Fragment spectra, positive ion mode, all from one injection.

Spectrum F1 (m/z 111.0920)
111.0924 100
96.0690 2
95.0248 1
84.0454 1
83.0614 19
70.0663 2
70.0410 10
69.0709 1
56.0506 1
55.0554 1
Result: Low-mass fragments fit 83.0614 C4H7N2+. No formula scored well. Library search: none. RT = 6.3 min

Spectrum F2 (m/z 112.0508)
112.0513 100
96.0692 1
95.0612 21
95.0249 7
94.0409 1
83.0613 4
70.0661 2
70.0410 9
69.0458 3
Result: Low-mass fragments fit 95.0249 C4H3N2O+. No formula scored well. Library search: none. RT = 6.2 min

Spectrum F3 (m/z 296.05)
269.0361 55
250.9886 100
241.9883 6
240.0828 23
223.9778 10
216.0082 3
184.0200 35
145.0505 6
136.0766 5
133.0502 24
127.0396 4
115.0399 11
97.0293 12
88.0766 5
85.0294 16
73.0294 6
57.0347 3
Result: Low-mass fragments fit 145.0505 C6H9O4+, 133.0502 C5H9O4+, 115.0399 C5H7O3+, 85.0294 C4H5O2+. No formula scored well. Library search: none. RT = 6.2 min

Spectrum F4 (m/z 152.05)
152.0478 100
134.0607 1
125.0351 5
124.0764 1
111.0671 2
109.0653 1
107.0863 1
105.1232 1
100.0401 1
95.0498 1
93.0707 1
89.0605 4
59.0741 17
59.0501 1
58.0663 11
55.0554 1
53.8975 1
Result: Low-mass fragments fit 89.0605 C4H9O2+. Commonly read as 89.0605 (polyethylene glycol unit), though other structures fit. No formula scored well. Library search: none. RT = 6.3 min

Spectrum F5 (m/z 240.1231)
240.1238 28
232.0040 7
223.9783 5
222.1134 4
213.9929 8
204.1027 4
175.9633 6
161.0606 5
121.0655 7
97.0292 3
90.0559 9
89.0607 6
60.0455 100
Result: Low-mass fragments fit 121.0655 C8H9O+, 90.0559 C3H8NO2+, 89.0607 C4H9O2+. No formula scored well. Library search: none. RT = 6.3 min

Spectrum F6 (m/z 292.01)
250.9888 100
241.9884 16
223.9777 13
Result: Reads as inorganic or metal-containing ion. (p = 0.80). RT = 6.3 min

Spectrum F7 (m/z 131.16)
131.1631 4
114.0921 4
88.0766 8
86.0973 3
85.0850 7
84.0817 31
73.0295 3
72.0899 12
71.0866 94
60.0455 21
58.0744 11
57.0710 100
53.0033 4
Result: No formula scored well. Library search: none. RT = 6.2 min

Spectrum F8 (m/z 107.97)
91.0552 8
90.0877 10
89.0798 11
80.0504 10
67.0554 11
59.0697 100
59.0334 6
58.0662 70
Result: No formula scored well. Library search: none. RT = 6.3 min

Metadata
Species: Avena barbata
MS platform: Q Exactive
Preparation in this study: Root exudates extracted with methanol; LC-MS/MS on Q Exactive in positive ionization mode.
Sample: setting: hydroponic culture; extract: methanol; method: positive mode, MS/MS, Q Exactive; material: root exudate; time: 12 weeks
Data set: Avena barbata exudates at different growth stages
Keywords: Plant exudates, LCMS, Avena
